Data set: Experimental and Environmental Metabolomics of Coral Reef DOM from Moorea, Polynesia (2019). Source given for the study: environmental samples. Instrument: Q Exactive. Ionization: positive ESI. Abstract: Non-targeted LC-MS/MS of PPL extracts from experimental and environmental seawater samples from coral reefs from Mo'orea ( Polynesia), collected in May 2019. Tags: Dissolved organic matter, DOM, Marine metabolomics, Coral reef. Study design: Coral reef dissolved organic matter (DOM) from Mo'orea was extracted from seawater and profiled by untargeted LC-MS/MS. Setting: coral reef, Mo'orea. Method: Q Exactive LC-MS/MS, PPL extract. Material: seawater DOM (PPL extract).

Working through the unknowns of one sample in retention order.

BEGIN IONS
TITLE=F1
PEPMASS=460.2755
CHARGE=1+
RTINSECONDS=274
87.044 5 C4H7O2+
89.060 40 C4H9O2+
117.055 100 C5H9O3+
133.086 27 C6H13O3+
161.081 11 C7H13O4+
177.114 7
379.149 5
407.182 4
425.156 5
END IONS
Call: Likely COC(=O)COCCOCCOCCOCCOCCOCCOCCOCCO (C19H38O11, [M+NH4]+). Class: Carboxylic acids and derivatives.
Chance of each structure for C19H38O11 [M+NH4]+: 70% COC(=O)COCCOCCOCCOCCOCCOCCOCCOCCO | 5% O=C(O)CCOCCOCCOCCOCCOCCOCCOCCOCCO | 25% none of these

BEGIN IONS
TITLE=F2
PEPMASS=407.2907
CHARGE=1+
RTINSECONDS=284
264.196 6 C16H26NO2+
346.238 21 C21H32NO3+ loss of C2H7NO
375.265 31 C22H35N2O3+ loss of CH4O
389.167 1
407.291 100 precursor
END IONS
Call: C23H39N2O4+; most likely C23H38N2O4 as [M+H]+. No structure assigned.

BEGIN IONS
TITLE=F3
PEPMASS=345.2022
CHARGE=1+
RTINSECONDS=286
83.086 15 C6H11+
100.039 50 C4H6NO2+
100.112 15 C6H14N+
115.039 30 C5H7O3+
182.118 100 C10H16NO2+
199.144 9 C10H19N2O2+
200.128 7 C10H18NO3+
214.144 14 C11H20NO3+
231.171 5 C11H23N2O3+
281.150 51 C14H21N2O4+ loss of C2H8O2
313.176 52 C15H25N2O5+ loss of CH4O
END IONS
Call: Likely COC(=O)CCC(=O)NCCCCCCNC(=O)CCC(=O)OC (C16H28N2O6, [M+H]+).
Chance of each structure for C16H28N2O6 [M+H]+: 71% COC(=O)CCC(=O)NCCCCCCNC(=O)CCC(=O)OC | 29% none of these

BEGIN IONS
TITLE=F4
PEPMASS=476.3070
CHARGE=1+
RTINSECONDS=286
87.044 100 C4H7O2+
89.060 20 C4H9O2+
95.049 5 C6H7O+
113.060 17 C6H9O2+
131.070 16 C6H11O3+
133.086 11 C6H13O3+
175.097 5 C8H15O4+
219.123 5 C10H19O5+
END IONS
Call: Likely decaethylene glycol, OCCOCCOCCOCCOCCOCCOCCOCCOCCOCCO (C20H42O11, [M+NH4]+). Class: Organooxygen compounds.
Chance of each structure for C20H42O11 [M+NH4]+: 73% decaethylene glycol, OCCOCCOCCOCCOCCOCCOCCOCCOCCOCCO | 3% COC(COCCOCCOCCOCCOCCOCCOCCOCCO)OC | 24% none of these

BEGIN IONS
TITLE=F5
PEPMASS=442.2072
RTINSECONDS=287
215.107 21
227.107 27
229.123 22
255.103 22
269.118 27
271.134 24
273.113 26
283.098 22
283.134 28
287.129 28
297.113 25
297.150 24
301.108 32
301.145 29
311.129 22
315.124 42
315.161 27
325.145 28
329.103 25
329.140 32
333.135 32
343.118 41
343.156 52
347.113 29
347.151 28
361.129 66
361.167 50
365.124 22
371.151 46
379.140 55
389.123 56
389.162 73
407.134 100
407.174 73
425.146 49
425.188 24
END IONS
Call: C21H32NO9+; most likely C21H28O9 as [M+NH4]+. No structure assigned.

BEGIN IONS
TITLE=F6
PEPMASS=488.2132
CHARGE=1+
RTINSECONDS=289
83.049 39 C5H7O+
95.049 51 C6H7O+
99.044 42 C5H7O2+
109.065 57 C7H9O+
127.075 52 C7H11O2+
153.055 39 C8H9O3+
167.071 38 C9H11O3+
174.113 42 C8H16NO3+
175.076 39 C11H11O2+
177.091 42 C11H13O2+
193.086 39 C11H13O3+
230.176 66 C12H24NO3+
243.102 38 C15H15O3+
315.123 44
329.102 40
329.139 50 C19H21O5+
333.134 42
347.113 41
347.150 44 C19H23O6+
357.134 53 C20H21O6+
361.128 46 C19H21O7+
371.149 55 C21H23O6+
375.106 43
375.145 56 C20H23O7+
389.121 43
389.160 74 C21H25O7+ loss of CH9NO4
393.117 44
393.156 47 C20H25O8+ loss of C2H9NO3
403.143 47
407.133 71 C20H23O9+ loss of C2H11NO2
407.172 55
417.154 74 C22H25O8+ loss of H9NO3
435.122 42
435.171 100
453.135 57
453.187 74
END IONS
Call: The ion is C22H34NO11+.

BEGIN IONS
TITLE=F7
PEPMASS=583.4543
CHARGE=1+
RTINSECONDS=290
96.081 9 C6H10N+
114.091 33 C6H12NO+
209.165 29 C12H21N2O+
226.191 9 C12H24N3O+
228.159 13 C12H22NO3+
322.249 22 C18H32N3O2+
339.276 6 C18H35N4O2+
341.243 5 C18H33N2O4+
435.333 15 C24H43N4O3+
453.343 5 C24H45N4O4+
548.417 32 C30H54N5O4+ loss of H2O + NH3
566.428 100 C30H56N5O5+ loss of NH3
END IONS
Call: C30H59N6O5+; most likely C30H55N5O5 as [M+NH4]+. No structure assigned.
Chance of each structure for C30H55N5O5 [M+NH4]+: 49% O=C1CCCCCNC(=O)CCCCCNC(=O)CCCCCNC(=O)CCCCCNC(=O)CCCCCN1 | 51% none of these

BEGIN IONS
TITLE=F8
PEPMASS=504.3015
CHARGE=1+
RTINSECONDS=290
87.044 7 C4H7O2+
89.060 45 C4H9O2+
117.055 100 C5H9O3+
133.086 33 C6H13O3+
161.081 10 C7H13O4+
177.112 8 C8H17O4+
END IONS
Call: Likely COC(=O)COCCOCCOCCOCCOCCOCCOCCOCCOCCO (C21H42O12, [M+NH4]+). Class: Carboxylic acids and derivatives.
Chance of each structure for C21H42O12 [M+NH4]+: 77% COC(=O)COCCOCCOCCOCCOCCOCCOCCOCCOCCO | 23% none of these

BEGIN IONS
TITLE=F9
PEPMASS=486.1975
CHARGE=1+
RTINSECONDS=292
95.049 25 C6H7O+
109.065 30 C7H9O+
114.092 50
135.081 25 C9H11O+
189.091 23 C12H13O2+
215.107 25 C14H15O2+
228.160 38 C12H22NO3+
283.133 24
285.113 26
299.128 28
309.112 24 C19H17O4+
313.107 26
313.144 25 C19H21O4+
327.123 38 C19H19O5+
331.118 24
341.139 36 C20H21O5+
341.244 38
345.134 36 C19H21O6+
355.118 32 C20H19O6+
359.150 38 C20H23O6+
369.133 31 C21H21O6+
369.171 27
373.129 49 C20H21O7+
377.161 25 C20H25O7+
387.144 67 C21H23O7+ loss of CH9NO4
387.183 26
391.139 44 C20H23O8+ loss of C2H9NO3
405.155 73 C21H25O8+ loss of CH7NO3
415.138 42
415.178 29
419.131 33
423.171 37
433.143 87
433.193 29
451.159 100
469.171 36 C22H29O11+ loss of NH3
END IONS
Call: The ion is C22H32NO11+.

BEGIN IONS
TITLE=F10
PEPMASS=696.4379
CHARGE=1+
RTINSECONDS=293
87.044 18 C4H7O2+
89.060 100 C4H9O2+
131.070 5 C6H11O3+
133.086 66 C6H13O3+
177.112 17 C8H17O4+
END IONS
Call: Likely HO-PEG15-OH, OCCOCCOCCOCCOCCOCCOCCOCCOCCOCCOCCOCCOCCOCCOCCO (C30H62O16, [M+NH4]+). Class: Organooxygen compounds.
Chance of each structure for C30H62O16 [M+NH4]+: 89% HO-PEG15-OH, OCCOCCOCCOCCOCCOCCOCCOCCOCCOCCOCCOCCOCCOCCOCCO | 11% none of these

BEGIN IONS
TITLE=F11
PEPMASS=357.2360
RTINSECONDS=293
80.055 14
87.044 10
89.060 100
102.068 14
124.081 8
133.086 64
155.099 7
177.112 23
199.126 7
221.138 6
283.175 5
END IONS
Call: Small ions: 133.086 C6H13O3+, 89.060 C4H9O2+, 87.044 C4H7O2+.

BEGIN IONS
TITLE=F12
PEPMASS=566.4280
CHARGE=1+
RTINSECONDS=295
96.081 11 C6H10N+
113.107 5 C6H13N2+
114.091 38 C6H12NO+
208.181 2 C12H22N3+
209.165 31 C12H21N2O+
226.192 10 C12H24N3O+
227.176 4 C12H23N2O2+
228.160 14 C12H22NO3+
321.265 3 C18H33N4O+
322.249 22 C18H32N3O2+
339.276 6 C18H35N4O2+
340.260 2 C18H34N3O3+
341.244 5 C18H33N2O4+
434.350 2 C24H44N5O2+
435.333 18 C24H43N4O3+
452.360 2 C24H46N5O3+
453.344 5 C24H45N4O4+
548.418 37 C30H54N5O4+ loss of H2O
566.428 100 precursor
END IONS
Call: Tentatively O=C1CCCCCNC(=O)CCCCCNC(=O)CCCCCNC(=O)CCCCCNC(=O)CCCCCN1 (C30H55N5O5, [M+H]+).
Chance of each structure for C30H55N5O5 [M+H]+: 58% O=C1CCCCCNC(=O)CCCCCNC(=O)CCCCCNC(=O)CCCCCNC(=O)CCCCCN1 | 42% none of these

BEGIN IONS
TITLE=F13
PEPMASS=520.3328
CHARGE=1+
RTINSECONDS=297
87.044 100 C4H7O2+
89.060 26 C4H9O2+
95.049 6 C6H7O+
113.060 22 C6H9O2+
131.070 13 C6H11O3+
133.086 16 C6H13O3+
157.086 5 C8H13O3+
175.097 6 C8H15O4+
177.112 4 C8H17O4+
END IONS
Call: Likely undecaethylene glycol, OCCOCCOCCOCCOCCOCCOCCOCCOCCOCCOCCO (C22H46O12, [M+NH4]+). Class: Organooxygen compounds.
Chance of each structure for C22H46O12 [M+NH4]+: 71% undecaethylene glycol, OCCOCCOCCOCCOCCOCCOCCOCCOCCOCCOCCO | 29% none of these

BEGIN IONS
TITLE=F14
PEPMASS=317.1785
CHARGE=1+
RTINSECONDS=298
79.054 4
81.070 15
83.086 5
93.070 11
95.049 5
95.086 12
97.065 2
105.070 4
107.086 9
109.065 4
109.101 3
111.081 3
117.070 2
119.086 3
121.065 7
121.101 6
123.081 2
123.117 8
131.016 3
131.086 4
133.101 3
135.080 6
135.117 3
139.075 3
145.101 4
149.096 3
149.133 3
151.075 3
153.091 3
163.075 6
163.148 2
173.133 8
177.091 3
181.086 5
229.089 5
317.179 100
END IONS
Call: Ranked ion formulas (unconfirmed): C16H29O4S+, score 0.53. Top candidate: [M+H]+ of C16H28O4S. Assuming C16H29O4S+: main product ions: 229.089 C11H17O3S+, 181.086 C10H13O3+, 173.133 C13H17+, 163.148 C12H19+, 163.075 C10H11O2+, 153.091 C9H13O2+, 151.075 C9H11O2+, 149.133 C11H17+, 149.096 C10H13O+, 145.101 C11H13+, 139.075 C8H11O2+, 135.117 C10H15+, 135.080 C9H11O+, 133.101 C10H13+, 131.086 C10H11+, 131.016 C5H7O2S+, 123.117 C9H15+, 123.081 C8H11O+, 121.101 C9H13+, 121.065 C8H9O+, 119.086 C9H11+, 117.070 C9H9+, 111.081 C7H11O+, 109.101 C8H13+, 109.065 C7H9O+, 107.086 C8H11+, 105.070 C8H9+, 97.065 C6H9O+, 95.086 C7H11+, 95.049 C6H7O+, 93.070 C7H9+, 83.086 C6H11+, 81.070 C6H9+, 79.054 C6H7+.

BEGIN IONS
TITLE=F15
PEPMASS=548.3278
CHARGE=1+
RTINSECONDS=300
87.044 8 C4H7O2+
89.060 51 C4H9O2+
117.055 100 C5H9O3+
133.086 34 C6H13O3+
161.081 10 C7H13O4+
177.112 9 C8H17O4+
END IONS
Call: Likely COC(=O)COCCOCCOCCOCCOCCOCCOCCOCCOCCOCCO (C23H46O13, [M+NH4]+). Class: Carboxylic acids and derivatives.
Chance of each structure for C23H46O13 [M+NH4]+: 72% COC(=O)COCCOCCOCCOCCOCCOCCOCCOCCOCCOCCO | 4% O=C(O)CCOCCOCCOCCOCCOCCOCCOCCOCCOCCOCCO | 24% none of these

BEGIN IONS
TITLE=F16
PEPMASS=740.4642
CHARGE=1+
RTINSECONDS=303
87.044 20 C4H7O2+
89.060 100 C4H9O2+
131.070 6 C6H11O3+
133.086 65 C6H13O3+
177.112 17 C8H17O4+
END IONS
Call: Likely HO-PEG16-OH, OCCOCCOCCOCCOCCOCCOCCOCCOCCOCCOCCOCCOCCOCCOCCOCCO (C32H66O17, [M+NH4]+). Class: Organooxygen compounds.
Chance of each structure for C32H66O17 [M+NH4]+: 84% HO-PEG16-OH, OCCOCCOCCOCCOCCOCCOCCOCCOCCOCCOCCOCCOCCOCCOCCOCCO | 16% none of these
